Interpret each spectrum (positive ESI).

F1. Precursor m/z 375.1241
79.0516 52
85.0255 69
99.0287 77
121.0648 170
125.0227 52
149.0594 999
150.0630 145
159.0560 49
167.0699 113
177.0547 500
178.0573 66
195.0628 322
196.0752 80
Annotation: Losses from the precursor: C6H12O6 to 195.0628. Tentative composition C16H23O10+. Another ion of the same compound would help confirm this. Retention 74 s.

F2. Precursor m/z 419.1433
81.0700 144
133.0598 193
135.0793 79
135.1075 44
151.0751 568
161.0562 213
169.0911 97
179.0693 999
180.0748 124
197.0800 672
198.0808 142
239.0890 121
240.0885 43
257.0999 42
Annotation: Tentative composition C23H24NaO6+. Another ion of the same compound would help confirm this. Retention 253 s.

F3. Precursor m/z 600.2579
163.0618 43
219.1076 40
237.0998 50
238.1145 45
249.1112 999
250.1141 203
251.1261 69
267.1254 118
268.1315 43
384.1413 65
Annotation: [M+NH4]+ of C28H38O13; a weak lead is Lyoniresinol 9'-glucoside, COc1cc(C2c3c(cc(OC)c(O)c3OC)CC(CO)C2COC2OC(CO)C(O)C(O)C2O)cc(OC)c1O or something close to it. Likely class: Lignan glycosides. Retention 367 s.
Ranked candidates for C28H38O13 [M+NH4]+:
- Lyoniresinol 9'-glucoside, COc1cc(C2c3c(cc(OC)c(O)c3OC)CC(CO)C2COC2OC(CO)C(O)C(O)C2O)cc(OC)c1O, p=56%
- Lyoniresinol 9-glucoside, COc1cc(C2c3c(cc(OC)c(O)c3OC)CC(COC3OC(CO)C(O)C(O)C3O)C2CO)cc(OC)c1O, p=17%
- something else, p=27%

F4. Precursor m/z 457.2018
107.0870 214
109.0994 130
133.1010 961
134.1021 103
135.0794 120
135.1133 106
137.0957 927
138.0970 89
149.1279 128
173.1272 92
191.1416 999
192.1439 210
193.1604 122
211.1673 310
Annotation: Losses from the precursor: C12H20O10 to 133.1010. Likely formula C22H32O10 ([M+H]+, ion C22H33O10+). Likely class: Fatty Acyls. This scan alone may not settle the call. Retention 451 s.
Ranked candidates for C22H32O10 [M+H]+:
- CC1=CC(=O)CC(C)(C)C1C=CC(C)OC1OC(COC(=O)CC(=O)O)C(O)C(O)C1O (in silico), p=17%
- something else, p=83%

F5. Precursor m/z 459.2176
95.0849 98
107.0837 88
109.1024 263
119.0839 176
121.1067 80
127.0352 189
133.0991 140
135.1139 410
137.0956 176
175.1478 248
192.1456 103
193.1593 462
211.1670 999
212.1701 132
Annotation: Losses from the precursor: C12H20O10 to 135.1139. [M+H]+ of C22H34O10; a weak lead is CC1=CC(=O)CC(C)(C)C1CCC(C)OC1OC(COC(=O)CC(=O)O)C(O)C(O)C1O or something close to it. Retention 455 s.
Ranked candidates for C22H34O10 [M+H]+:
- CC1=CC(=O)CC(C)(C)C1CCC(C)OC1OC(COC(=O)CC(=O)O)C(O)C(O)C1O, p=66%
- something else, p=34%

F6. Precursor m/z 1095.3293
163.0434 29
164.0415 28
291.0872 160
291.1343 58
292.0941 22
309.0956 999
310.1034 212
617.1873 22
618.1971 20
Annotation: Fragment formulas: 309.0956 C15H17O7+, 291.1343 C20H19O2+, 291.0872 C15H15O6+. Tentative composition C49H59O28+. Retention 472 s.

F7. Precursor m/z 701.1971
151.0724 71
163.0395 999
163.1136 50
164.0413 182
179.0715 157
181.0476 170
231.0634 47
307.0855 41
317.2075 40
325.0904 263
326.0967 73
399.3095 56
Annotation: Tentative composition C34H35O16+. The selected precursor is its M+2 isotope peak. Retention 488 s.

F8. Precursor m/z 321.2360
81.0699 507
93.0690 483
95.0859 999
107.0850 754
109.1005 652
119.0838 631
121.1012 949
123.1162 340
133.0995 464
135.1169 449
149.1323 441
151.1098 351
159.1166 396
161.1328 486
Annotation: Tentative composition C18H34NaO3+. The call may need more than this one scan. Retention 627 s.

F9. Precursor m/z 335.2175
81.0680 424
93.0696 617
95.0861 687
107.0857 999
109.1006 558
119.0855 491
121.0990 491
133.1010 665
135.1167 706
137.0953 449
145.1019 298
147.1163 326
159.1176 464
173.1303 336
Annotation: Likely formula C20H30O4 ([M+H]+, ion C20H31O4+). This scan alone may not settle the call. Retention 640 s.

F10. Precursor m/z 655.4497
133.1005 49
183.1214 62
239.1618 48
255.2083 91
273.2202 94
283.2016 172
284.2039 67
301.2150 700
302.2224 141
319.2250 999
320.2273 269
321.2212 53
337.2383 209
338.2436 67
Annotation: Tentative composition C40H63O7+. Another ion of the same compound would help confirm this. Retention 655 s.

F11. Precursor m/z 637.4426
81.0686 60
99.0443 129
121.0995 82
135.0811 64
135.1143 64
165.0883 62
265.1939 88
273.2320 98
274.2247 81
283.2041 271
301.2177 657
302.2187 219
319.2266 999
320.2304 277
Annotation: Assigned ions: 319.2266 C20H31O3+, 301.2177 C20H29O2+, 283.2041 C20H27O+, 265.1939 C20H25+, 121.0995 C9H13+, 99.0443 C5H7O2+. Tentative composition C40H61O6+. Retention 656 s.

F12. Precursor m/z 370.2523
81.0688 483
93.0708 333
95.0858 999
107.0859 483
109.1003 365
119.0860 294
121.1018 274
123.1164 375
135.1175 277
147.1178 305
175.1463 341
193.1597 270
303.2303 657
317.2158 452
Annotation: Assigned ions: 95.0858 C7H11+, 81.0688 C6H9+. Tentative composition C20H36NO5+. Retention 663 s.

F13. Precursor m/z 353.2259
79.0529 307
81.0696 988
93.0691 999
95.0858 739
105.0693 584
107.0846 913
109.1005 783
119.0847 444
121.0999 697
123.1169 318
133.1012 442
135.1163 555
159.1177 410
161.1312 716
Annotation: Likely formula C18H34O5 ([M+Na]+, ion C18H34NaO5+). Retention 767 s.

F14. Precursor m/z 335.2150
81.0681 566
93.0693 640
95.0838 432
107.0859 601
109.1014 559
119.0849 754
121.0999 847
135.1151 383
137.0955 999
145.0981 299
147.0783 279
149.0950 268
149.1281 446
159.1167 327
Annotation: Tentative composition C18H32NaO4+. Another ion of the same compound would help confirm this. Retention 768 s.

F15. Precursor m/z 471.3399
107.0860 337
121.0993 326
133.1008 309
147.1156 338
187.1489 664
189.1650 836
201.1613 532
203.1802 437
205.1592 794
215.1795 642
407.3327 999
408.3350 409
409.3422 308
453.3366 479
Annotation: Tentative composition C30H47O4+. Retention 997 s.
Ranked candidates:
- euscaphic acid, CC1CCC2(C(=O)O)CCC3(C)C(=CCC4C5(C)CC(O)C(O)C(C)(C)C5CCC43C)C2C1(C)O as [M+H-H2O]+, p=11%
- Lantic acid, CC1CCC2(C(=O)O)CCC3(C)C(=CCC4C56CCC(O)(OC5)C(C)(C)C6CCC43C)C2C1C as [M+H]+, p=5%
- 3-Oxopomolic acid, CC1CCC2(C(=O)O)CCC3(C)C(=CCC4C5(C)CCC(=O)C(C)(C)C5CCC43C)C2C1(C)O as [M+H]+, p=4%
- Lantanolic acid, CC1(C)CCC2(C(=O)O)CCC3(C)C(=CCC4C56CCC(O)(OC5)C(C)(C)C6CCC43C)C2C1 as [M+H]+, p=3%
- something else, p=77%

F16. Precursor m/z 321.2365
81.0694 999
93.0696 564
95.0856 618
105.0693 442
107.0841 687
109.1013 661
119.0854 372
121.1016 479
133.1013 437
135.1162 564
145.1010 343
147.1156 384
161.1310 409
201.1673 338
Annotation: Tentative composition C18H34NaO3+. The call may need more than this one scan. Retention 1029 s.

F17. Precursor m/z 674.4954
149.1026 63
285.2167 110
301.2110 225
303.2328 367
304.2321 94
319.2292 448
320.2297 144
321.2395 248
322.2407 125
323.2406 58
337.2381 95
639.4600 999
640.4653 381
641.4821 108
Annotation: Losses from the precursor: H2O + NH3 to 639.4600. Fragment formulas: 639.4600 C40H63O6+, 321.2395 C20H33O3+, 303.2328 C20H31O2+. Tentative composition C40H68NO7+. Retention 1346 s.

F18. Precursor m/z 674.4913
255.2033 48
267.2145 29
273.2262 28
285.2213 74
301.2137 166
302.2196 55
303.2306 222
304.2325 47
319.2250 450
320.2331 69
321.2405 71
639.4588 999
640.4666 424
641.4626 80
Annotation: Losses from the precursor: H2O + NH3 to 639.4588. Tentative composition C40H68NO7+. Retention 1424 s.

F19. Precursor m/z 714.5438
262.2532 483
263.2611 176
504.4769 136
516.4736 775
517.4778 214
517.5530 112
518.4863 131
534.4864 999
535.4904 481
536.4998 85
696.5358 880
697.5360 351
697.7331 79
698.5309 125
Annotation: Losses from the precursor: H2O to 696.5358, C6H12O6 to 534.4864. Tentative composition C40H76NO9+. This scan alone may not settle the call. Retention 1461 s.

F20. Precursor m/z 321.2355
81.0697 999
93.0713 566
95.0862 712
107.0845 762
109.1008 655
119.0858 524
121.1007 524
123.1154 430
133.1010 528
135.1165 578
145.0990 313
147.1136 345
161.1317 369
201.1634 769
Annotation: Tentative composition C18H34NaO3+. The call may need more than this one scan. Retention 1469 s.

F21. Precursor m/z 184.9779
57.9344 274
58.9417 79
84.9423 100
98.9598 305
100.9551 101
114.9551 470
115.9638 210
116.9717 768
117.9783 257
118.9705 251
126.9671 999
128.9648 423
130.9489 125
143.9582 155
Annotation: Reads as inorganic or metal-containing ion. Retention 1638 s.

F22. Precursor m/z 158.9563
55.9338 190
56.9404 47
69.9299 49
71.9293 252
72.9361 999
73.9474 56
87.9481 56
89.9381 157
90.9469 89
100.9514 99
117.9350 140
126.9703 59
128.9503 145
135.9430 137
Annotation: Reads as inorganic or metal-containing ion. Retention 1664 s.

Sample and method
Source: Eremophila fraseri
Instrument: micrOTOF-Q II
Study design: Leaf extracts of 291 species and subspecies of the plant tribe Myoporeae, mainly Eremophila, were profiled by untargeted LC-MS/MS to build a molecular network of chemical diversity. Samples are grouped by phylogenetic clade, leaf traits, pollination, distribution and traditional use. Pooled QC samples are included.
Setting: eremean
Material: leaf extract
Phylogenetic clade: h11
Title: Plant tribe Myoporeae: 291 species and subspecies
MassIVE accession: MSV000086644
